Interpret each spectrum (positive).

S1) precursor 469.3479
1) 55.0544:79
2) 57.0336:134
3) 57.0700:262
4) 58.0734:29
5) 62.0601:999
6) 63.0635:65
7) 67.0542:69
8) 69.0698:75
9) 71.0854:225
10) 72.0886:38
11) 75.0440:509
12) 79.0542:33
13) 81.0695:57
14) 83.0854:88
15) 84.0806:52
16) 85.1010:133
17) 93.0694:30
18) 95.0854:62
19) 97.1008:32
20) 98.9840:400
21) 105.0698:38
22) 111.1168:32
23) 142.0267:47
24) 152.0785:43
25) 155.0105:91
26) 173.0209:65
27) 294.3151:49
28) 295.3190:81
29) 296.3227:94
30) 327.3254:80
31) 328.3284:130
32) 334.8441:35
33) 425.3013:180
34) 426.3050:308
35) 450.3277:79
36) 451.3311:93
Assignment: Precursor loses C2H8NO4P to 328.3284. Fragments with one fitting formula: 95.0854 C7H11+, 85.1010 C6H13+, 84.0806 C5H10N+, 83.0854 C6H11+, 81.0695 C6H9+, 75.0440 C3H7O2+, 71.0854 C5H11+, 69.0698 C5H9+, 67.0542 C5H7+, 62.0601 C2H8NO+, 57.0700 C4H9+, 57.0336 C3H5O+, 55.0544 C4H7+. Formula: undetermined. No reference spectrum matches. Elutes at 503 s.

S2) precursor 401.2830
1) 55.0180:31 = C3H3O+
2) 55.0545:128 = C4H7+
3) 56.0497:34 = C3H6N+
4) 57.0700:100 = C4H9+
5) 58.9950:52 = C2H3S+
6) 61.0106:28 = C2H5S+
7) 67.0542:80 = C5H7+
8) 69.0698:121 = C5H9+
9) 70.0649:30 = C4H8N+
10) 71.0854:37 = C5H11+
11) 74.0058:30 = C2H4NS+
12) 76.0392:33 = C2H6NO2+
13) 79.0541:37 = C6H7+
14) 81.0698:117 = C6H9+
15) 83.0852:74 = C6H11+
16) 84.0441:65 = C4H6NO+
17) 87.0261:80 = C4H7S+
18) 88.0214:42 = C3H6NS+
19) 93.0696:32 = C7H9+
20) 95.0853:73 = C7H11+
21) 97.1009:52 = C7H13+
22) 99.0261:56 = C5H7S+
23) 101.0417:33 = C5H9S+
24) 109.0648:37 = C7H9O+
25) 109.1009:56 = C8H13+
26) 112.0392:57 = C5H6NO2+
27) 116.0162:104 = C4H6NOS+
28) 116.0527:102 = C5H10NS+
29) 130.0496:72 = C5H8NO3+
30) 162.0217:49 = C5H8NO3S+
31) 240.2680:140 = C16H34N+
32) 252.2683:41 = C17H34N+
33) 298.2542:179
34) 298.2752:175
35) 384.2543:176
36) 401.2823:999 = C21H41N2O3S+ (precursor)
Assignment: Ion C21H41N2O3S+, likely [M+H]+ of C21H40N2O3S; structure open. Likely class: Carboxylic acids and derivatives. Estimated probability 0.89. Elutes at 521 s.
Ranked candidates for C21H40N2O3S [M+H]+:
- CCCCCCCCCCCCCCCC1NC(C(=O)NCC(=O)O)CS1 (in silico) (19%)
- something else (81%)

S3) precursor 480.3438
1) 55.0545:153 = C4H7+
2) 56.0497:87 = C3H6N+
3) 57.0700:126 = C4H9+
4) 58.0652:54 = C3H8N+
5) 62.0602:33
6) 67.0542:87 = C5H7+
7) 69.0699:148 = C5H9+
8) 71.0857:65 = C5H11+
9) 74.0600:43 = C3H8NO+
10) 79.0541:51 = C6H7+
11) 81.0697:126 = C6H9+
12) 83.0854:82 = C6H11+
13) 84.0808:222 = C5H10N+
14) 86.0962:63 = C5H12N+
15) 93.0697:58 = C7H9+
16) 95.0853:110 = C7H11+
17) 96.0807:29
18) 97.1011:80 = C7H13+
19) 98.9840:123 = H4O4P+
20) 104.1069:69 = C5H14NO+
21) 109.1008:64 = C8H13+
22) 115.8614:36
23) 121.0842:35
24) 121.1011:40
25) 137.0959:111 = C9H13O+
26) 145.0998:39
27) 155.0100:82 = C3H8O5P+
28) 165.0908:999 = C10H13O2+
29) 166.1733:36
30) 184.0727:38
31) 255.2767:35
32) 308.3305:962 = C21H42N+
33) 326.3409:456 = C21H44NO+
34) 406.3049:41
35) 462.3328:347 = C24H49NO5P+ (H2O lost)
36) 480.3453:815 = C24H51NO6P+ (precursor)
Assignment: Likely the lipid LPE O-19:1 (C24H50NO6P, [M+H]+). Estimated probability 0.84. Elutes at 520 s.

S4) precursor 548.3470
1) 60.0809:37
2) 71.0729:37
3) 81.0698:36
4) 86.0963:242 = C5H12N+
5) 104.1069:999 = C5H14NO+
6) 105.1100:22
7) 123.1167:27
8) 489.2733:255 = C23H47KO6P+ (C3H9N lost)
9) 548.3469:274 = C26H56KNO6P+ (precursor)
Assignment: A weak lead: PC O-18:0, C26H56NO6P, [M+K]+. This ion alone may not settle the call. Estimated probability 0.78. Elutes at 502 s.

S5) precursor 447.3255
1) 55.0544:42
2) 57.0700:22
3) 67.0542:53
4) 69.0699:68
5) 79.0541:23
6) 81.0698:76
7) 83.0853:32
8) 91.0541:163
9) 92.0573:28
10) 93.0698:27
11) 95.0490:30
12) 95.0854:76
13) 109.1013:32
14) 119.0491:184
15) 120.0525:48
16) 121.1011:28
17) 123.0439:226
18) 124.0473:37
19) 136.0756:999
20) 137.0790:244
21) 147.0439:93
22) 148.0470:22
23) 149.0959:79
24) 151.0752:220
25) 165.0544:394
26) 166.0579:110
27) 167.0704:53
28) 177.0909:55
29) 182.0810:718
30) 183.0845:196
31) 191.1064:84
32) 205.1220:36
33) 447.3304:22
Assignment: Fragments with one fitting formula: 167.0704 C9H11O3+, 151.0752 C9H11O2+, 149.0959 C10H13O+, 136.0756 C8H10NO+, 123.0439 C7H7O2+, 95.0854 C7H11+, 91.0541 C7H7+, 81.0698 C6H9+, 69.0699 C5H9+, 67.0542 C5H7+. Formula: undetermined. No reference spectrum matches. Elutes at 502 s.

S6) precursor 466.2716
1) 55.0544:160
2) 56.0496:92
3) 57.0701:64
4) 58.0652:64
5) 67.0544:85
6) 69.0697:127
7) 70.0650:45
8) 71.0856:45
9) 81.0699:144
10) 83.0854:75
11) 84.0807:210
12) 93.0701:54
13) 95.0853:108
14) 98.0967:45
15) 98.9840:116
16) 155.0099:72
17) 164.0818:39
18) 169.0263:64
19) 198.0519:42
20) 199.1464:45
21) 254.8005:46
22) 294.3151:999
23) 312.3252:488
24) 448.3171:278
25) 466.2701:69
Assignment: Fragments with one fitting formula: 95.0853 C7H11+, 93.0701 C7H9+, 84.0807 C5H10N+, 83.0854 C6H11+, 81.0699 C6H9+, 69.0697 C5H9+, 67.0544 C5H7+, 58.0652 C3H8N+, 57.0701 C4H9+, 56.0496 C3H6N+, 55.0544 C4H7+. Formula: undetermined. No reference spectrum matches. Elutes at 517 s.

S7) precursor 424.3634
1) 55.0545:69 = C4H7+
2) 57.0337:124 = C3H5O+
3) 57.0700:459 = C4H9+
4) 57.9382:55
5) 67.0542:141 = C5H7+
6) 69.0699:183 = C5H9+
7) 71.0854:353 = C5H11+
8) 73.0646:61 = C4H9O+
9) 75.0441:131 = C3H7O2+
10) 81.0697:179 = C6H9+
11) 83.0854:95 = C6H11+
12) 85.1011:215 = C6H13+
13) 89.0596:999
14) 93.0697:78 = C7H9+
15) 95.0854:150 = C7H11+
16) 97.1010:77 = C7H13+
17) 105.0699:75 = C8H9+
18) 107.0855:111 = C8H11+
19) 109.1007:121 = C8H13+
20) 119.0856:69 = C9H11+
21) 121.1013:86 = C9H13+
22) 123.1173:67 = C9H15+
23) 131.0846:63 = C10H11+
24) 133.0861:304
25) 155.1049:60
26) 161.1302:63
27) 177.1121:144
28) 239.1481:219 = C10H23O6+
29) 243.9939:63
30) 263.7835:63
31) 289.9688:68
32) 299.6954:63
33) 315.2906:90
34) 315.8358:69
35) 407.3330:313
36) 424.3660:134 = C22H50NO6+ (precursor)
Assignment: Tentatively Laureth-5, CCCCCCCCCCCCOCCOCCOCCOCCOCCO or a related isomer (C22H46O6, [M+NH4]+). Likely class: Organooxygen compounds. Estimated probability 0.64. Elutes at 497 s.
Ranked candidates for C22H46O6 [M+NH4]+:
- Laureth-5, CCCCCCCCCCCCOCCOCCOCCOCCOCCO (64%)
- CCCCCC(C)CCCCCOCCOCCOCCOCCOCCO (7%)
- CCCCCCCCC(C)CCOCCOCCOCCOCCOCCO (6%)
- CCCCCCC(C)CCCCOCCOCCOCCOCCOCCO (3%)
- something else (20%)

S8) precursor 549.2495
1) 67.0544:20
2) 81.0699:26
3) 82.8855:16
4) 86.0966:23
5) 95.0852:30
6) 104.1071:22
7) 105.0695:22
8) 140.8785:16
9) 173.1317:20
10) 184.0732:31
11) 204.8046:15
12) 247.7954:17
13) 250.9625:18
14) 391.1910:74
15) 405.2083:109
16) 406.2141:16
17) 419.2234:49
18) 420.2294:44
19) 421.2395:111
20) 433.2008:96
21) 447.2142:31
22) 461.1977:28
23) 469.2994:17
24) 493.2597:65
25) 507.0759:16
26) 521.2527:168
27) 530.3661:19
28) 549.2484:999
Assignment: Fragments with one fitting formula: 105.0695 C8H9+, 104.1071 C5H14NO+, 95.0852 C7H11+, 86.0966 C5H12N+, 81.0699 C6H9+, 67.0544 C5H7+. Candidate ion formulas, none certain: C33H33N4O4+ (score 0.18, explains 90%). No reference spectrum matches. Elutes at 489 s.

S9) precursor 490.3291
1) 55.0544:129 = C4H7+
2) 56.0497:68 = C3H6N+
3) 67.0543:208 = C5H7+
4) 69.0698:137 = C5H9+
5) 70.0652:110 = C4H8N+
6) 79.0541:87 = C6H7+
7) 81.0698:293 = C6H9+
8) 82.0648:68 = C5H8N+
9) 83.0853:96 = C6H11+
10) 84.0806:117 = C5H10N+
11) 91.0541:109 = C7H7+
12) 93.0698:135 = C7H9+
13) 95.0854:258 = C7H11+
14) 98.9840:96 = H4O4P+
15) 105.0697:77 = C8H9+
16) 107.0854:87 = C8H11+
17) 109.1008:126 = C8H13+
18) 119.0855:64 = C9H11+
19) 121.1009:93 = C9H13+
20) 123.1167:51 = C9H15+
21) 133.1011:73 = C10H13+
22) 135.1167:81 = C10H15+
23) 136.0755:127 = C8H10NO+
24) 137.0789:53
25) 147.1169:53 = C11H15+
26) 155.0098:73 = C3H8O5P+
27) 165.0544:58 = C9H9O3+
28) 182.0810:158 = C9H12NO3+
29) 318.3152:488 = C22H40N+
30) 336.3250:478 = C22H42NO+
31) 416.2921:74 = C22H43NO4P+ (C3H6O2 lost)
32) 437.3374:111
33) 445.3126:55
34) 455.3508:64
35) 472.3177:454 = C25H47NO5P+ (H2O lost)
36) 490.3286:999 = C25H49NO6P+ (precursor)
Assignment: Ion C25H49NO6P+, likely [M+H]+ of C25H48NO6P; structure open. Likely class: Glycerophospholipids. Estimated probability 0.90. Elutes at 481 s.
Ranked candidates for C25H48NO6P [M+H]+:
- CCCCCC=CCC=CCC=CCCCCCCCNCCOP(=O)(O)OCC(O)CO (in silico) (6%)
- something else (94%)

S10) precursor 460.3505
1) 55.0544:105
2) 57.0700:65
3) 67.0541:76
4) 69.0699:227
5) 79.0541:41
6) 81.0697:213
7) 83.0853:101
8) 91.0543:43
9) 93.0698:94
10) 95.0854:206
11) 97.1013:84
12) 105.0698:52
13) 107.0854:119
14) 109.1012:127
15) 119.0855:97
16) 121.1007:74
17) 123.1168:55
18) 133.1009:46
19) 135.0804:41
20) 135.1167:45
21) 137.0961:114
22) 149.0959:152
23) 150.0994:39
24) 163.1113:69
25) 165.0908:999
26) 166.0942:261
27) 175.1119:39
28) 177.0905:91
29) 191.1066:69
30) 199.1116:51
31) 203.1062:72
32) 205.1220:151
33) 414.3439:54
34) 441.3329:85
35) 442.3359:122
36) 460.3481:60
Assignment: The ion is C29H47O4+. Likely class: Prenol lipids. The selected precursor is its M+1 isotope peak. Estimated probability 0.96. Elutes at 518 s.

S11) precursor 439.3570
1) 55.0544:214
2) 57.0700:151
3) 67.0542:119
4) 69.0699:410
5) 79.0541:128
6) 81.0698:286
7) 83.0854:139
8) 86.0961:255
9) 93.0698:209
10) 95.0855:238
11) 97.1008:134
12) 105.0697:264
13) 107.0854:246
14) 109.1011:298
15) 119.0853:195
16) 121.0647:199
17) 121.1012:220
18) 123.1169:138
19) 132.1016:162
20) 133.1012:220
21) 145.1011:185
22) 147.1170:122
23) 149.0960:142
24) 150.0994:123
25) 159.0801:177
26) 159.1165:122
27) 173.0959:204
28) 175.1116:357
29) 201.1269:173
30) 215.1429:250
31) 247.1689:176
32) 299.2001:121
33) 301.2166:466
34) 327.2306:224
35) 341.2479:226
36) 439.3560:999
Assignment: Fragments with one fitting formula: 159.1165 C12H15+, 149.0960 C10H13O+, 147.1170 C11H15+, 145.1011 C11H13+, 133.1012 C10H13+, 132.1016 C6H14NO2+, 123.1169 C9H15+, 121.1012 C9H13+, 121.0647 C8H9O+, 119.0853 C9H11+, 109.1011 C8H13+, 107.0854 C8H11+, 105.0697 C8H9+, 97.1008 C7H13+, 95.0855 C7H11+, 93.0698 C7H9+, 86.0961 C5H12N+, 83.0854 C6H11+, 81.0698 C6H9+, 79.0541 C6H7+, 69.0699 C5H9+, 67.0542 C5H7+, 57.0700 C4H9+, 55.0544 C4H7+. Formula: undetermined. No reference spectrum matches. Elutes at 524 s.

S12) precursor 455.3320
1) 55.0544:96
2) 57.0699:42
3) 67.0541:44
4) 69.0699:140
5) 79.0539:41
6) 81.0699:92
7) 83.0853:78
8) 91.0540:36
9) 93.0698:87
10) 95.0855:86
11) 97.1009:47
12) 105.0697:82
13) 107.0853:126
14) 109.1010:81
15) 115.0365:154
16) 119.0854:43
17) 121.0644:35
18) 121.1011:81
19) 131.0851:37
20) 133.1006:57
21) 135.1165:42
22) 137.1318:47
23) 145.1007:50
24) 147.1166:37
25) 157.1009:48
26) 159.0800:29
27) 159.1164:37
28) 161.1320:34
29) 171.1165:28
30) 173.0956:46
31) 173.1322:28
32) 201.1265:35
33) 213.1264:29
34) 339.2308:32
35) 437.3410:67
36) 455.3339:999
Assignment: Fragments with one fitting formula: 173.1322 C13H17+, 171.1165 C13H15+, 161.1320 C12H17+, 159.1164 C12H15+, 157.1009 C12H13+, 147.1166 C11H15+, 145.1007 C11H13+, 137.1318 C10H17+, 135.1165 C10H15+, 133.1006 C10H13+, 131.0851 C10H11+, 121.1011 C9H13+, 121.0644 C8H9O+, 119.0854 C9H11+, 109.1010 C8H13+, 107.0853 C8H11+, 105.0697 C8H9+, 97.1009 C7H13+, 95.0855 C7H11+, 93.0698 C7H9+, 91.0540 C7H7+, 83.0853 C6H11+, 81.0699 C6H9+, 79.0539 C6H7+, 69.0699 C5H9+, 67.0541 C5H7+, 57.0699 C4H9+, 55.0544 C4H7+. Formula: undetermined. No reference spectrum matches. Elutes at 495 s.

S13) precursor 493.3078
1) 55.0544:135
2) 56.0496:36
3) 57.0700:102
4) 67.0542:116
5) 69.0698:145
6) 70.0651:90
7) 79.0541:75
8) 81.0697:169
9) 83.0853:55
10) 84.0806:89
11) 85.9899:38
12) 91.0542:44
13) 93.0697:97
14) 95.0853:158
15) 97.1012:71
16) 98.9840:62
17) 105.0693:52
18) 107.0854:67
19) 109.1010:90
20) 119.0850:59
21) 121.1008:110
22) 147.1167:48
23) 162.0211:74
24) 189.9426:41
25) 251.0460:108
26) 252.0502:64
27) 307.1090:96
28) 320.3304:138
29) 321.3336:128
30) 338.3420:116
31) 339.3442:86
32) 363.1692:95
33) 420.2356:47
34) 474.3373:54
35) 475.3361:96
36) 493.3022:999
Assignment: Fragments with one fitting formula: 147.1167 C11H15+, 121.1008 C9H13+, 119.0850 C9H11+, 109.1010 C8H13+, 107.0854 C8H11+, 105.0693 C8H9+, 97.1012 C7H13+, 95.0853 C7H11+, 93.0697 C7H9+, 91.0542 C7H7+, 84.0806 C5H10N+, 83.0853 C6H11+, 81.0697 C6H9+, 79.0541 C6H7+, 70.0651 C4H8N+, 69.0698 C5H9+, 67.0542 C5H7+, 57.0700 C4H9+, 56.0496 C3H6N+, 55.0544 C4H7+. Formula: undetermined. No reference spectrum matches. Elutes at 505 s.

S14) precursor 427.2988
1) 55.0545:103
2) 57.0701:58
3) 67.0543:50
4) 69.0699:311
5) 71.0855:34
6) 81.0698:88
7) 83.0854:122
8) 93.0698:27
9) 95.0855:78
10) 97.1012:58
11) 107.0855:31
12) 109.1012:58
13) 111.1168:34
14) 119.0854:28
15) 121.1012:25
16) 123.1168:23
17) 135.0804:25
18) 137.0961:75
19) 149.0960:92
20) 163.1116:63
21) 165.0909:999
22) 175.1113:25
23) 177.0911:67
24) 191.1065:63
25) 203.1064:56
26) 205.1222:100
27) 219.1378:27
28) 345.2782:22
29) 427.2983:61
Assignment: Fragments with one fitting formula: 165.0909 C10H13O2+, 163.1116 C11H15O+, 149.0960 C10H13O+, 137.0961 C9H13O+, 109.1012 C8H13+, 97.1012 C7H13+, 95.0855 C7H11+, 83.0854 C6H11+, 81.0698 C6H9+, 69.0699 C5H9+, 57.0701 C4H9+, 55.0545 C4H7+. Formula: undetermined. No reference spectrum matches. Elutes at 527 s.

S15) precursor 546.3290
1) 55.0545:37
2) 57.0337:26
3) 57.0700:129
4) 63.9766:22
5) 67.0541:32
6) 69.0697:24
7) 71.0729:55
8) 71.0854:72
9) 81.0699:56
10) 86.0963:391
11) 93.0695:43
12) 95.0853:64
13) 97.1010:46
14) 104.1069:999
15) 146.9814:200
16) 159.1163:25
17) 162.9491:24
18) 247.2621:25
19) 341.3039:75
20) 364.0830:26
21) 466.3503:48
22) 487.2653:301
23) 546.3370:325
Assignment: Fragments with one fitting formula: 104.1069 C5H14NO+, 95.0853 C7H11+, 86.0963 C5H12N+, 81.0699 C6H9+, 71.0854 C5H11+, 57.0700 C4H9+. Formula: undetermined. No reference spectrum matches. Elutes at 484 s.

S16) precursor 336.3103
1) 57.0700:473 = C4H9+
2) 58.0209:30
3) 71.0855:380 = C5H11+
4) 85.1011:240 = C6H13+
5) 88.0660:31
6) 89.0595:999
7) 99.1167:37
8) 107.0704:60 = C4H11O3+
9) 133.0858:208
10) 151.0963:822 = C6H15O4+
11) 240.1741:35
12) 309.6766:38
13) 319.2831:373 = C18H39O4+ (NH3 lost)
Assignment: Likely Triethylene Glycol Monododecyl Ether, CCCCCCCCCCCCOCCOCCOCCO or a close isomer (C18H38O4, [M+NH4]+). Likely class: Organooxygen compounds. Estimated probability 0.79. Elutes at 495 s.
Ranked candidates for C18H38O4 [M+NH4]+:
- Triethylene Glycol Monododecyl Ether, CCCCCCCCCCCCOCCOCCOCCO (79%)
- 2-[2-[2-(10-methylundecoxy)ethoxy]ethoxy]ethanol, CC(C)CCCCCCCCCOCCOCCOCCO (3%)
- something else (18%)

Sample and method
Sample origin: Mus musculus
Instrument: Q Exactive
Dataset: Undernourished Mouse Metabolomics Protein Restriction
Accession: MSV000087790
